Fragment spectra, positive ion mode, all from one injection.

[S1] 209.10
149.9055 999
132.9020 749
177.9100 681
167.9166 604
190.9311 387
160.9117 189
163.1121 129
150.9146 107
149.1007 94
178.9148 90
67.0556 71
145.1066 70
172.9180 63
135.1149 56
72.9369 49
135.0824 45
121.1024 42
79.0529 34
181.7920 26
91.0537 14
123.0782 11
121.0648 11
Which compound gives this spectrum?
Reads as inorganic or metal-containing ion. Estimated probability 0.80. Eluted at 9.2 min.

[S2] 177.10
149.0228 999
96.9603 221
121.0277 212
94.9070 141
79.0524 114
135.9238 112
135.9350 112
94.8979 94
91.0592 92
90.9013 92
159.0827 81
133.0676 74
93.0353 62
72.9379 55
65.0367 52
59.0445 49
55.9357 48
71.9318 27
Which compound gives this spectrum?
Reads as inorganic or metal-containing ion. This scan alone may not settle the call. Estimated probability 0.78. Eluted at 9.2 min.

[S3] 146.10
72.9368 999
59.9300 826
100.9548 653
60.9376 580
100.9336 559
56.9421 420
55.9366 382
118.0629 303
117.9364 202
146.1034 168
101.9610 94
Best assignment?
Reads as inorganic or metal-containing ion. Estimated probability 0.80. Eluted at 9.2 min.

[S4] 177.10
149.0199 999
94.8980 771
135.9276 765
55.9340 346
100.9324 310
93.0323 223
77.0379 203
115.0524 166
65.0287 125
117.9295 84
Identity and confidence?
Reads as inorganic or metal-containing ion. This scan alone may not settle the call. Estimated probability 0.78. Eluted at 9.2 min.

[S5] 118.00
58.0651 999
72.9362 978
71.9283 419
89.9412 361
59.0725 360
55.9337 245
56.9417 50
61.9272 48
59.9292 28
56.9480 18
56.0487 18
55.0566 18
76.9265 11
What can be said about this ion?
Reads as inorganic or metal-containing ion. Estimated probability 0.80. Eluted at 9.2 min.

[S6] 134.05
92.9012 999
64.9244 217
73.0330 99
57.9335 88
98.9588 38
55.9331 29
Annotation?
Reads as inorganic or metal-containing ion. Estimated probability 0.80. Eluted at 9.2 min.

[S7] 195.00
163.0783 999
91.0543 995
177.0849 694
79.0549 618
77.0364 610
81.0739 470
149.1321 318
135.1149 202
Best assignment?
No confident formula. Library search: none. Eluted at 9.2 min.

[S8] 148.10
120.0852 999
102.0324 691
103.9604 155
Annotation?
Reads as inorganic or metal-containing ion. This scan alone may not settle the call. Estimated probability 0.78. Eluted at 9.2 min.

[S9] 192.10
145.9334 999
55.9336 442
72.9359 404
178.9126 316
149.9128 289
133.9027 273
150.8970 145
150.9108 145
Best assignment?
Reads as inorganic or metal-containing ion. Estimated probability 0.80. Eluted at 9.2 min.

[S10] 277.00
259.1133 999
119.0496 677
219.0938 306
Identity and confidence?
Reads as inorganic or metal-containing ion. This scan alone may not settle the call. Estimated probability 0.78. Eluted at 9.2 min.

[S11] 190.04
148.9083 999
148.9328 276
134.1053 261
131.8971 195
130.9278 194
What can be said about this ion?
Reads as inorganic or metal-containing ion. This scan alone may not settle the call. Estimated probability 0.78. Eluted at 9.2 min.

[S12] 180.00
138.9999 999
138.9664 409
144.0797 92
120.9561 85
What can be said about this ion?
Reads as inorganic or metal-containing ion. This scan alone may not settle the call. Estimated probability 0.78. Eluted at 9.2 min.

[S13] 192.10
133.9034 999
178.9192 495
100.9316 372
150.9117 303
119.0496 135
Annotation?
Reads as inorganic or metal-containing ion. This scan alone may not settle the call. Estimated probability 0.78. Eluted at 9.2 min.

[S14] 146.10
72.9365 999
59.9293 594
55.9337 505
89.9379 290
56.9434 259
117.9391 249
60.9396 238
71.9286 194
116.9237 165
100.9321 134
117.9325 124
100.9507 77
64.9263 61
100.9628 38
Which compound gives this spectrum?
Reads as inorganic or metal-containing ion. Estimated probability 0.80. Eluted at 9.2 min.

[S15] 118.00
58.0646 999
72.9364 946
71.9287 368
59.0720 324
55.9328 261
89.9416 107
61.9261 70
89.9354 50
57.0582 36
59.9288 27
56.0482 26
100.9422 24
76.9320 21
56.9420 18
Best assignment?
Reads as inorganic or metal-containing ion. Estimated probability 0.80. Eluted at 9.2 min.

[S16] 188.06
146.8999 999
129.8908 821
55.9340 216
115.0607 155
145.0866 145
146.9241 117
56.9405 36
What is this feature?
Reads as inorganic or metal-containing ion. Estimated probability 0.80. Eluted at 9.2 min.

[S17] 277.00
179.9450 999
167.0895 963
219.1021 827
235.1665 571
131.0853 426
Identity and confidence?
Reads as inorganic or metal-containing ion. This scan alone may not settle the call. Estimated probability 0.78. Eluted at 9.2 min.

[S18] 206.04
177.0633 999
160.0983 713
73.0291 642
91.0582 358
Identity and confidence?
Reads as inorganic or metal-containing ion. This scan alone may not settle the call. Estimated probability 0.78. Eluted at 9.2 min.

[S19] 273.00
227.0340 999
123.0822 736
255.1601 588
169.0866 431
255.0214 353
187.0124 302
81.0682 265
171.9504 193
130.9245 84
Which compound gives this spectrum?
Reads as inorganic or metal-containing ion. This scan alone may not settle the call. Estimated probability 0.78. Eluted at 9.2 min.

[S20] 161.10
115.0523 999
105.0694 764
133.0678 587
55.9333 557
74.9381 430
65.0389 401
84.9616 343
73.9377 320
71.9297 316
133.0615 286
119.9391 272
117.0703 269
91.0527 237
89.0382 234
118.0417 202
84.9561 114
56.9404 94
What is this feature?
Reads as inorganic or metal-containing ion. This scan alone may not settle the call. Estimated probability 0.78. Eluted at 9.2 min.

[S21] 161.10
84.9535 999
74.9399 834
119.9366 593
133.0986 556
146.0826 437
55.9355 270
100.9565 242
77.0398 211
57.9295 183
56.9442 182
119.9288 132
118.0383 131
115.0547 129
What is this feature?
Reads as inorganic or metal-containing ion. This scan alone may not settle the call. Estimated probability 0.78. Eluted at 9.2 min.

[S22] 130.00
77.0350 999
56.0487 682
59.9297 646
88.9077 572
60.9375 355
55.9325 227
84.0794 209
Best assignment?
Reads as inorganic or metal-containing ion. This scan alone may not settle the call. Estimated probability 0.78. Eluted at 9.2 min.

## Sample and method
Source: Mus musculus
MS platform: ABI Sciex 5600 TripleTOF
Run details: genotype: wild type; material: serum; treatment: none (chow diet); chromatography: Reversed phase; ACQUITY UPLC BEH C18 (100 x 2.1mm,1.7um)
Title: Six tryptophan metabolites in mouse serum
